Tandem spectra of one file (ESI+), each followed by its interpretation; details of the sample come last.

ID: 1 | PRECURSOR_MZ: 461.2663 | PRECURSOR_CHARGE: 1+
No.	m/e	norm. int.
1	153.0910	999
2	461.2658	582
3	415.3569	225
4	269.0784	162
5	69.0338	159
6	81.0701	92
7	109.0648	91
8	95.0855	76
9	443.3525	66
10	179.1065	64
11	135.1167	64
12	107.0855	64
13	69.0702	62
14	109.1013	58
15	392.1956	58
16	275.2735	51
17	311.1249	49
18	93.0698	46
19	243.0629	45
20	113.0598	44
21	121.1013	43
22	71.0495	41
Candidate ion formulas, none certain: C23H42O7P+ (score 0.76, explains 88%); C28H38NaO4+ (score 0.14, explains 88%). The first would be C23H41O7P as [M+H]+. Assuming C23H42O7P+: assigned ions: 311.1249 C12H24O7P+, 275.2735 C20H35+, 269.0784 C9H18O7P+, 243.0629 C7H16O7P+, 179.1065 C11H15O2+, 153.0910 C9H13O2+, 113.0598 C6H9O2+, 109.1013 C8H13+, 109.0648 C7H9O+, 107.0855 C8H11+, 95.0855 C7H11+, 93.0698 C7H9+, 81.0701 C6H9+, 71.0495 C4H7O+, 69.0702 C5H9+, 69.0338 C4H5O+. RT = 460 s

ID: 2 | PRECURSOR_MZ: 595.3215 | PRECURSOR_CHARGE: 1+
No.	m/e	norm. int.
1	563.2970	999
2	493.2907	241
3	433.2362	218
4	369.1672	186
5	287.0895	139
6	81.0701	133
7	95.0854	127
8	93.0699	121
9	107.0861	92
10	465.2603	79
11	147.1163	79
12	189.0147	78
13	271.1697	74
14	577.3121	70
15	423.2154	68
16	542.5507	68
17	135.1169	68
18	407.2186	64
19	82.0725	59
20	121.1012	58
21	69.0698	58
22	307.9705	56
Small ions: 95.0854 C7H11+, 93.0699 C7H9+, 81.0701 C6H9+, 69.0698 C5H9+. RT = 461 s

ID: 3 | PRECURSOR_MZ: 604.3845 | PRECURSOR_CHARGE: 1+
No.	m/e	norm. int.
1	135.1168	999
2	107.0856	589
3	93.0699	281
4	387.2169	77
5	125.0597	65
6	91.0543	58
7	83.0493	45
Ion formula probably C34H54NO8+. RT = 462 s.
Peak formulas, by exact mass: 83.0493 C5H7O+; 91.0543 C7H7+; 93.0699 C7H9+; 107.0856 C8H11+; 125.0597 C7H9O2+; 387.2169 C23H31O5+

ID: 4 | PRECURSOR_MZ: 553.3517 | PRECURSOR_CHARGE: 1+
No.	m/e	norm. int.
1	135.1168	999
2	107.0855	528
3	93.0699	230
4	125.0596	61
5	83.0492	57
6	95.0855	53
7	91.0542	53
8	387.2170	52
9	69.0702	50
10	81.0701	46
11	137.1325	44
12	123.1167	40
Ion formula probably C34H49O6+. RT = 462 s.
Peak formulas, by exact mass: 69.0702 C5H9+; 81.0701 C6H9+; 83.0492 C5H7O+; 91.0542 C7H7+; 93.0699 C7H9+; 95.0855 C7H11+; 107.0855 C8H11+; 125.0596 C7H9O2+; 137.1325 C10H17+; 387.2170 C23H31O5+

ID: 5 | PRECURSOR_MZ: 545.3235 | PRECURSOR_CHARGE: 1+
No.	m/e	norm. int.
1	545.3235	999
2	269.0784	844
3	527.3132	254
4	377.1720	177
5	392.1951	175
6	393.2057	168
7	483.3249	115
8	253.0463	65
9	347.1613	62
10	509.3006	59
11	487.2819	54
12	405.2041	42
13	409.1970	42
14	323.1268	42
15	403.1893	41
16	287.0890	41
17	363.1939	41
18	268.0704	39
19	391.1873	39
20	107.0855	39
Precursor loses H2O to 527.3132. Candidate ion formulas, none certain: C33H46NaO5+ (score 0.18, explains 85%). RT = 463 s

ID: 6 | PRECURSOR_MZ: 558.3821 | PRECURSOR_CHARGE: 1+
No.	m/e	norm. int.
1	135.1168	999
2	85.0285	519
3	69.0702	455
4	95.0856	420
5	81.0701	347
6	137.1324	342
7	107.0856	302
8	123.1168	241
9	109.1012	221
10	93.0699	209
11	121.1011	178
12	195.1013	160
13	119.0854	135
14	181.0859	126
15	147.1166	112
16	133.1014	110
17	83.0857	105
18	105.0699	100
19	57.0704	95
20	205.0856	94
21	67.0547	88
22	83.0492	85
Small ions: 137.1324 C10H17+, 119.0854 C9H11+, 109.1012 C8H13+, 107.0856 C8H11+, 105.0699 C8H9+, 95.0856 C7H11+, 93.0699 C7H9+, 85.0285 C4H5O2+, 83.0857 C6H11+, 83.0492 C5H7O+, 81.0701 C6H9+, 69.0702 C5H9+, 67.0547 C5H7+. Candidate ion formulas, none certain: C30H56NO6S+ (score 0.25, explains 97%). RT = 463 s

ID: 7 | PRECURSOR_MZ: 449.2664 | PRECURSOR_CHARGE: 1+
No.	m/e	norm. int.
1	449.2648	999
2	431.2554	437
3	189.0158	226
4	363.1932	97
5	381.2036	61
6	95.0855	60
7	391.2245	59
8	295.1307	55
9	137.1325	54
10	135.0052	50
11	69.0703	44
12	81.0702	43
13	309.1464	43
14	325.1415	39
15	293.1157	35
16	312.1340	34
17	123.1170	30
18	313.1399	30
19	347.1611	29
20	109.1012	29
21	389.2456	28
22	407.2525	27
Ion formula probably C27H38NaO4+. This ion alone may not settle the call. RT = 465 s.
Peak formulas, by exact mass: 69.0703 C5H9+; 81.0702 C6H9+; 95.0855 C7H11+; 109.1012 C8H13+; 135.0052 C5H4NaO3+; 137.1325 C10H17+; 189.0158 C8H6NaO4+; 293.1157 C17H18NaO3+; 295.1307 C17H20NaO3+; 309.1464 C18H22NaO3+; 325.1415 C18H22NaO4+; 347.1611 C21H24NaO3+; 363.1932 C22H28NaO3+; 381.2036 C22H30NaO4+; 389.2456 C25H34NaO2+; 391.2245 C24H32NaO3+; 431.2554 C27H36NaO3+; 449.2648 precursor

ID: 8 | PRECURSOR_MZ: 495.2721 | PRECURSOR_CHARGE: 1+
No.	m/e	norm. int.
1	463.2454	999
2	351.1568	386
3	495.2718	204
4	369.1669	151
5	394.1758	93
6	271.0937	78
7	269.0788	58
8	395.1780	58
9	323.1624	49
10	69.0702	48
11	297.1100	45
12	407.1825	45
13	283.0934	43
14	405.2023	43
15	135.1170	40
Ion formula probably C28H40NaO6+. This ion alone may not settle the call. RT = 466 s.
Peak formulas, by exact mass: 69.0702 C5H9+; 269.0788 C14H14NaO4+; 271.0937 C14H16NaO4+; 283.0934 C15H16NaO4+; 297.1100 C16H18NaO4+; 323.1624 C19H24NaO3+; 351.1568 C20H24NaO4+; 369.1669 C20H26NaO5+; 407.1825 C23H28NaO5+; 463.2454 C27H36NaO5+; 495.2718 precursor

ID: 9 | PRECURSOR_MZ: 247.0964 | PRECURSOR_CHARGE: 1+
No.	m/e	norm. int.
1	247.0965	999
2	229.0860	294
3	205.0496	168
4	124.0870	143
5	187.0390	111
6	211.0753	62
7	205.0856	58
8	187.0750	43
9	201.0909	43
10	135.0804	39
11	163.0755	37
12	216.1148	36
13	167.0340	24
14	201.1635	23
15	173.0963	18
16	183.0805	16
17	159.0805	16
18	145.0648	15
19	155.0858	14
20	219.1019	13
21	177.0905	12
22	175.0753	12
Ion C14H15O4+, likely [M+H]+ of C14H14O4; structure open. RT = 467 s.
Peak formulas, by exact mass: 135.0804 C9H11O+; 145.0648 C10H9O+; 155.0858 C12H11+; 159.0805 C11H11O+; 163.0755 C10H11O2+; 167.0340 C8H7O4+; 173.0963 C12H13O+; 175.0753 C11H11O2+; 177.0905 C11H13O2+; 183.0805 C13H11O+; 187.0390 C11H7O3+; 187.0750 C12H11O2+; 201.0909 C13H13O2+; 205.0496 C11H9O4+; 205.0856 C12H13O3+; 211.0753 C14H11O2+; 219.1019 C13H15O3+; 229.0860 C14H13O3+; 247.0965 precursor

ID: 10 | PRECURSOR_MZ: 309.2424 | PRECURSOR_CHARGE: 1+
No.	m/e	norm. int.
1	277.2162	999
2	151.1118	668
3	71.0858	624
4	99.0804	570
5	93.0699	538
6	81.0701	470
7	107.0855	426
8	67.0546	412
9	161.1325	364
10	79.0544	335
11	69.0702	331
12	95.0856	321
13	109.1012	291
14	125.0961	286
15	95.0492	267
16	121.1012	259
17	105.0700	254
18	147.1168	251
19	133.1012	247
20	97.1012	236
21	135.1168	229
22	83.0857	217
Likely the lipid FA 18:3;O methyl ester (C19H32O3, [M+H]+). RT = 468 s.
Peak formulas, by exact mass: 67.0546 C5H7+; 69.0702 C5H9+; 71.0858 C5H11+; 79.0544 C6H7+; 81.0701 C6H9+; 83.0857 C6H11+; 93.0699 C7H9+; 95.0492 C6H7O+; 95.0856 C7H11+; 97.1012 C7H13+; 99.0804 C6H11O+; 105.0700 C8H9+; 107.0855 C8H11+; 109.1012 C8H13+; 125.0961 C8H13O+; 151.1118 C10H15O+; 161.1325 C12H17+; 277.2162 C18H29O2+

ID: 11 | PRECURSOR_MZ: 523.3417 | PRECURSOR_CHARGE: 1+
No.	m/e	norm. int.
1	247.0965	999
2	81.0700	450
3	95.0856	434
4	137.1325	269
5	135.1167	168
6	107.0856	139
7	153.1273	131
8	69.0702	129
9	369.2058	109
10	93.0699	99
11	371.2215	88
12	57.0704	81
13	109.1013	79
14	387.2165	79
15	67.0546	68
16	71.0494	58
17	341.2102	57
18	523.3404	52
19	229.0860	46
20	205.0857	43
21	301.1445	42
Ion formula probably C31H48NaO5+. This ion alone may not settle the call. RT = 469 s.
Peak formulas, by exact mass: 57.0704 C4H9+; 67.0546 C5H7+; 69.0702 C5H9+; 71.0494 C4H7O+; 81.0700 C6H9+; 93.0699 C7H9+; 95.0856 C7H11+; 107.0856 C8H11+; 109.1013 C8H13+; 137.1325 C10H17+; 153.1273 C10H17O+; 205.0857 C12H13O3+; 229.0860 C14H13O3+; 247.0965 C14H15O4+; 341.2102 C22H29O3+; 369.2058 C23H29O4+; 371.2215 C23H31O4+; 387.2165 C23H31O5+; 523.3404 precursor

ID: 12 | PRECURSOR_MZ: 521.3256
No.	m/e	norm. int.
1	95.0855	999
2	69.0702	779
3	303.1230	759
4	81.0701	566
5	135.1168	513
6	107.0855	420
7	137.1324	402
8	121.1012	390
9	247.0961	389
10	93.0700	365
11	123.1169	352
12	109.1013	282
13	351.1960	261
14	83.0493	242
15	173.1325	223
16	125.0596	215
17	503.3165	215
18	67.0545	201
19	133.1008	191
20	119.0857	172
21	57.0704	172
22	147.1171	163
Candidate ion formulas, none certain: C33H45O5+ (score 0.78, explains 100%). Assuming C33H45O5+: fragments: 503.3165 C33H43O4+, 351.1960 C23H27O3+, 303.1230 C17H19O5+, 247.0961 C14H15O4+, 173.1325 C13H17+, 137.1324 C10H17+, 125.0596 C7H9O2+, 119.0857 C9H11+, 109.1013 C8H13+, 107.0855 C8H11+, 95.0855 C7H11+, 93.0700 C7H9+, 83.0493 C5H7O+, 81.0701 C6H9+, 69.0702 C5H9+, 67.0545 C5H7+, 57.0704 C4H9+. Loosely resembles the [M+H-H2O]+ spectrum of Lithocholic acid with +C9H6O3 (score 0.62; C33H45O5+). RT = 469 s

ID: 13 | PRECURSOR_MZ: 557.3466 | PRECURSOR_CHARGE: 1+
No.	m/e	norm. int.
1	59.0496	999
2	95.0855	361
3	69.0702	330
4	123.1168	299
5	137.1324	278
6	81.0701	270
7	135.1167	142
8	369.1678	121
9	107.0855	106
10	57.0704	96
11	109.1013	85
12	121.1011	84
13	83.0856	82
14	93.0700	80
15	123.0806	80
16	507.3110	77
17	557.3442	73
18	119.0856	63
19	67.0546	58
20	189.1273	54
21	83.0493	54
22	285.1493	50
Ion formula probably C31H50NaO7+. This ion alone may not settle the call. RT = 469 s.
Peak formulas, by exact mass: 57.0704 C4H9+; 59.0496 C3H7O+; 67.0546 C5H7+; 69.0702 C5H9+; 81.0701 C6H9+; 83.0493 C5H7O+; 83.0856 C6H11+; 93.0700 C7H9+; 95.0855 C7H11+; 107.0855 C8H11+; 109.1013 C8H13+; 119.0856 C9H11+; 123.0806 C8H11O+; 137.1324 C10H17+; 189.1273 C13H17O+; 285.1493 C18H21O3+; 369.1678 C20H26NaO5+; 557.3442 precursor

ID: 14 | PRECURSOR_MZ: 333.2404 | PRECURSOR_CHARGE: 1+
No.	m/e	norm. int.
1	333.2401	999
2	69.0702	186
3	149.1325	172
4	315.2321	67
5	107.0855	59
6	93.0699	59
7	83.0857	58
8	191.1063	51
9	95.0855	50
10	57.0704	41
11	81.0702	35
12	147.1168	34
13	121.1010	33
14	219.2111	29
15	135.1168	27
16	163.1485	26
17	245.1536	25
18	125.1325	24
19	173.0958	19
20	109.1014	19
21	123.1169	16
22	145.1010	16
Tentatively the lipid FA 18:2;O methyl ester (C19H34O3, [M+Na]+). This ion alone may not settle the call. RT = 470 s.
Peak formulas, by exact mass: 57.0704 C4H9+; 69.0702 C5H9+; 81.0702 C6H9+; 83.0857 C6H11+; 93.0699 C7H9+; 95.0855 C7H11+; 107.0855 C8H11+; 109.1014 C8H13+; 125.1325 C9H17+; 145.1010 C11H13+; 149.1325 C11H17+; 163.1485 C12H19+; 219.2111 C16H27+; 333.2401 precursor

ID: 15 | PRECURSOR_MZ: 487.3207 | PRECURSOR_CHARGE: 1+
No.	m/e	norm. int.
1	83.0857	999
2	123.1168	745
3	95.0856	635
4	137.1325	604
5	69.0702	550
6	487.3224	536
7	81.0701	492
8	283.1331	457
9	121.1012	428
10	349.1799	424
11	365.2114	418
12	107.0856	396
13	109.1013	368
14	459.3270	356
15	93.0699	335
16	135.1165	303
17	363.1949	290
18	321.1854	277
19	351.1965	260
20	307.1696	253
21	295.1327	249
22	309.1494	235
Ion formula probably C33H43O3+. This ion alone may not settle the call. RT = 471 s.
Peak formulas, by exact mass: 69.0702 C5H9+; 81.0701 C6H9+; 83.0857 C6H11+; 93.0699 C7H9+; 95.0856 C7H11+; 107.0856 C8H11+; 109.1013 C8H13+; 137.1325 C10H17+; 283.1331 C18H19O3+; 295.1327 C19H19O3+; 307.1696 C21H23O2+; 309.1494 C20H21O3+; 321.1854 C22H25O2+; 349.1799 C23H25O3+; 351.1965 C23H27O3+; 363.1949 C24H27O3+; 365.2114 C24H29O3+; 459.3270 C32H43O2+; 487.3224 precursor

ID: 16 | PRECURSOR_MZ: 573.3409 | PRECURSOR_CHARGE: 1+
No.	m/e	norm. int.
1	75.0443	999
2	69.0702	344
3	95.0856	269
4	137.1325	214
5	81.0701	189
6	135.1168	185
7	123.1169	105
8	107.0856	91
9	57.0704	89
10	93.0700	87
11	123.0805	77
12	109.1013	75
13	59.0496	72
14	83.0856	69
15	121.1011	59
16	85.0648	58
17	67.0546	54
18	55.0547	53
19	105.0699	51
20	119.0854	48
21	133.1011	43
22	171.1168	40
Ion formula probably C31H50NaO8+. This ion alone may not settle the call. RT = 472 s.
Peak formulas, by exact mass: 55.0547 C4H7+; 57.0704 C4H9+; 59.0496 C3H7O+; 67.0546 C5H7+; 69.0702 C5H9+; 75.0443 C3H7O2+; 81.0701 C6H9+; 83.0856 C6H11+; 85.0648 C5H9O+; 93.0700 C7H9+; 95.0856 C7H11+; 105.0699 C8H9+; 107.0856 C8H11+; 109.1013 C8H13+; 119.0854 C9H11+; 123.0805 C8H11O+; 137.1325 C10H17+; 171.1168 C13H15+

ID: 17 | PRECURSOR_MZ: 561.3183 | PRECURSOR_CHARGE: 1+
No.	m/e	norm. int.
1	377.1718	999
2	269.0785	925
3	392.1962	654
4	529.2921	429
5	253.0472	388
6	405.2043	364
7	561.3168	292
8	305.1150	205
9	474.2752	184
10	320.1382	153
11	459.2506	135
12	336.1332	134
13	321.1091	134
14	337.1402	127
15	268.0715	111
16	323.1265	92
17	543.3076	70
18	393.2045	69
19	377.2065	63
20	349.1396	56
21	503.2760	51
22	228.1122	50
Ion formula probably C33H46NaO6+. This ion alone may not settle the call. RT = 472 s.
Peak formulas, by exact mass: 253.0472 C13H10NaO4+; 268.0715 C14H13NaO4+•; 269.0785 C14H14NaO4+; 305.1150 C18H18NaO3+; 320.1382 C19H21NaO3+•; 321.1091 C18H18NaO4+; 336.1332 C19H21NaO4+•; 337.1402 C19H22NaO4+; 377.1718 C22H26NaO4+; 392.1962 C23H29NaO4+•; 393.2045 C23H30NaO4+; 405.2043 C24H30NaO4+; 459.2506 C28H36NaO4+; 503.2760 C30H40NaO5+; 529.2921 C32H42NaO5+; 543.3076 C33H44NaO5+; 561.3168 precursor

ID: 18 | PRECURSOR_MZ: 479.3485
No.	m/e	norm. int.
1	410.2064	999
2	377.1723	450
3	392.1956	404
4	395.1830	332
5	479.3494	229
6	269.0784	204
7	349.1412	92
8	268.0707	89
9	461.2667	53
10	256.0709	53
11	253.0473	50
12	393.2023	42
Ion formula probably C30H48NaO3+. A better scan would help confirm this. Much of the strong signal is not assigned to this ion. RT = 475 s

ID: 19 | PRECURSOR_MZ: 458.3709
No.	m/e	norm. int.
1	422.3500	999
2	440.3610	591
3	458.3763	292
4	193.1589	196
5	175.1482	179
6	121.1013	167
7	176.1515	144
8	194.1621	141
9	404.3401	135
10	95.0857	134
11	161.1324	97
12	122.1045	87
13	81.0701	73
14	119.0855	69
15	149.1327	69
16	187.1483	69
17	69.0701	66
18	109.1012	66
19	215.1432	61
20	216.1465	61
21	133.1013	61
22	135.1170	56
Ion formula probably C30H49O3+. What was isolated is the M+1 isotope of that ion. RT = 475 s

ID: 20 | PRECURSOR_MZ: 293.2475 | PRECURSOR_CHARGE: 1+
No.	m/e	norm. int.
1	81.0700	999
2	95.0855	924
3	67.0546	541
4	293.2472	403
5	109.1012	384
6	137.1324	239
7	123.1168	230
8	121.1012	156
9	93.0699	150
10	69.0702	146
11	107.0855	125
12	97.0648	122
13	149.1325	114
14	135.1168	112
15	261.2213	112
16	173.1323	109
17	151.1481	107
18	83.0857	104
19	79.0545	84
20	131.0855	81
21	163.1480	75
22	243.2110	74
Tentatively the lipid FA 18:3 methyl ester (C19H32O2, [M+H]+). RT = 476 s.
Peak formulas, by exact mass: 67.0546 C5H7+; 69.0702 C5H9+; 79.0545 C6H7+; 81.0700 C6H9+; 83.0857 C6H11+; 93.0699 C7H9+; 95.0855 C7H11+; 97.0648 C6H9O+; 107.0855 C8H11+; 109.1012 C8H13+; 131.0855 C10H11+; 137.1324 C10H17+; 149.1325 C11H17+; 151.1481 C11H19+; 163.1480 C12H19+; 243.2110 C18H27+; 261.2213 C18H29O+; 293.2472 precursor

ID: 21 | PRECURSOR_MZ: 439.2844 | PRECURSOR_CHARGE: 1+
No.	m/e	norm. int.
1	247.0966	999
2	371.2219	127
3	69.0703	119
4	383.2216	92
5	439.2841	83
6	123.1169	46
Ion C28H39O4+, likely [M+H]+ of C28H38O4; structure open. RT = 476 s.
Peak formulas, by exact mass: 69.0703 C5H9+; 247.0966 C14H15O4+; 371.2219 C23H31O4+; 383.2216 C24H31O4+; 439.2841 precursor

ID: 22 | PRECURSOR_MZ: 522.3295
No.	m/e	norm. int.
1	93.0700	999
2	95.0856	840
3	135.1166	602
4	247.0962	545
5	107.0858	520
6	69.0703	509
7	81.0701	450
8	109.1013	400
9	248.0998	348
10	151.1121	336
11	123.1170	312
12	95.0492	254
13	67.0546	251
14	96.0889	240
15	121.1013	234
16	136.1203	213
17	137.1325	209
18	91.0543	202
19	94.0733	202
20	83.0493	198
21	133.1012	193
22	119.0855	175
Small ions: 151.1121 C10H15O+, 137.1325 C10H17+, 119.0855 C9H11+, 109.1013 C8H13+, 107.0858 C8H11+, 95.0856 C7H11+, 95.0492 C6H7O+, 93.0700 C7H9+, 91.0543 C7H7+, 83.0493 C5H7O+, 81.0701 C6H9+, 69.0703 C5H9+, 67.0546 C5H7+. Often a marker: 91.0543 (benzyl or tropylium); isomers are possible. RT = 476 s

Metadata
Source given for the study: environmental samples
Mass spectrometer: Q Exactive
Study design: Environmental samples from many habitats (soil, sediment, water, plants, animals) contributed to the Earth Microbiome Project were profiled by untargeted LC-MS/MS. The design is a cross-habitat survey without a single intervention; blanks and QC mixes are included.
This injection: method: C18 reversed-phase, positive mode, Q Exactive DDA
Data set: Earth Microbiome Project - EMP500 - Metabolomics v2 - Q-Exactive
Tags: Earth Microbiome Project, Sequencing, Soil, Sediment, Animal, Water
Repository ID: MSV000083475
